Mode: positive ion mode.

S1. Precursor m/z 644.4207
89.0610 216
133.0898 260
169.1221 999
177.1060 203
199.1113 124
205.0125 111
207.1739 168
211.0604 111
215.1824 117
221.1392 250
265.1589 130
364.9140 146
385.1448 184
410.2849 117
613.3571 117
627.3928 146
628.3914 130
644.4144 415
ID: Best ion formula, uncertain: C30H62NO13+. Confidence 0.54. Eluted at 4.7 min.
Candidates, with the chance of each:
- 0.15 C1CCC(OCCOCCOCCOCCOCCOCCOCCOCCOCCOCCOC2CCCCO2)OC1 as [M+NH4]+
- 0.06 CC(C)OCCOCCOCCOCCOCCOCCOCCOCCOCCOCCOCCNC(=O)OC(C)(C)C as [M+H]+
- 0.79 none of these
Annotated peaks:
- 644.4144 = precursor
- 628.3914 = C29H58NO13+ loss of CH4
- 627.3928 = C30H59O13+ loss of NH3
- 265.1589 = C19H21O+
- 221.1392 = C10H21O5+
- 211.0604 = C10H11O5+
- 207.1739 = C14H23O+
- 199.1113 = C14H15O+
- 169.1221 = C10H17O2+

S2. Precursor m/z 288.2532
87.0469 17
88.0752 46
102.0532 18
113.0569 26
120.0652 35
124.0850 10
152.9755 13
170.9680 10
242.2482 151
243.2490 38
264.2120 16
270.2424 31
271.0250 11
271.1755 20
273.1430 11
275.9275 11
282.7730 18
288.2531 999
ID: Likely formula C16H33NO3 ([M+H]+, ion C16H34NO3+). This scan alone may not settle the call. Confidence 0.75. Eluted at 4.7 min.
Annotated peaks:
- 288.2531 = precursor
- 270.2424 = C16H32NO2+ loss of H2O
- 242.2482 = C15H32NO+ loss of CH2O2
- 120.0652 = C4H10NO3+ loss of C12H24
- 88.0752 = C4H10NO+

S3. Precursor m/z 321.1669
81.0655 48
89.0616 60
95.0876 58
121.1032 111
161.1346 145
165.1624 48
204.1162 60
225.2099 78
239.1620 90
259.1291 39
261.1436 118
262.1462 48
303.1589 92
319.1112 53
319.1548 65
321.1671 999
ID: Composition C16H26NaO5+; not identified further. Possibly formed in the source. Eluted at 4.8 min.

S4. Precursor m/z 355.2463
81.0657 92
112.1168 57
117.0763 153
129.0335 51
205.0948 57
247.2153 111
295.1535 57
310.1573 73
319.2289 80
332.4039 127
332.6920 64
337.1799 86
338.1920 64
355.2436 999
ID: Best ion formula, uncertain: C18H36NaO5+. Another ion of the same compound would help confirm this. Eluted at 4.8 min.

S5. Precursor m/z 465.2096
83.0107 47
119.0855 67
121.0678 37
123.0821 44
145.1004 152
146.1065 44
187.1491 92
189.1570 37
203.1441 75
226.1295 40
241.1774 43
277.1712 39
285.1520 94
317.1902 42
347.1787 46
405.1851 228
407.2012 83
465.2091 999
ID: Best ion formula, uncertain: C22H34NaO9+. Eluted at 4.8 min.

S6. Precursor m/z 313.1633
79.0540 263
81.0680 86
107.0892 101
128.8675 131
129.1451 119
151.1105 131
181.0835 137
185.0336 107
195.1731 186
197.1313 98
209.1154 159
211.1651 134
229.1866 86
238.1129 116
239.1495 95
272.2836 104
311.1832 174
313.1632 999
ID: Best ion formula, uncertain: C14H26NaO6+. This scan alone may not settle the call. Eluted at 4.9 min.

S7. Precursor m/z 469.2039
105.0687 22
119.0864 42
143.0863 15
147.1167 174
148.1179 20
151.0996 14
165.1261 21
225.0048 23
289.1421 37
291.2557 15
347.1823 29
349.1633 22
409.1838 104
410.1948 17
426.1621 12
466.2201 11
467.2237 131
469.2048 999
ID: Best ion formula, uncertain: C21H34NaO10+. Confidence 0.57. Eluted at 4.9 min.
Annotated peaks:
- 469.2048 = precursor
- 410.1948 = C21H30O8+•
- 289.1421 = C15H22NaO4+ loss of C6H12O6
- 165.1261 = C11H17O+
- 147.1167 = C11H15+
- 143.0863 = C11H11+
- 105.0687 = C8H9+

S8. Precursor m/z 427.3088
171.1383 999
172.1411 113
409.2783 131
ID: Fragments with one fitting formula: 171.1383 C10H19O2+. Candidate ion formulas, none certain: C22H43N4O2S+ 0.12; C23H44N2O3P+ 0.08. Eluted at 4.9 min.

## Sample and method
Sample origin: Homo sapiens
Instrument: maXis
Study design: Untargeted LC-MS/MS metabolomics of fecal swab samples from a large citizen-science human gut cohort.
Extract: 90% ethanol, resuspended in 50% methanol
Material: feces
Data set: AmericanGut3K dataset
Accession: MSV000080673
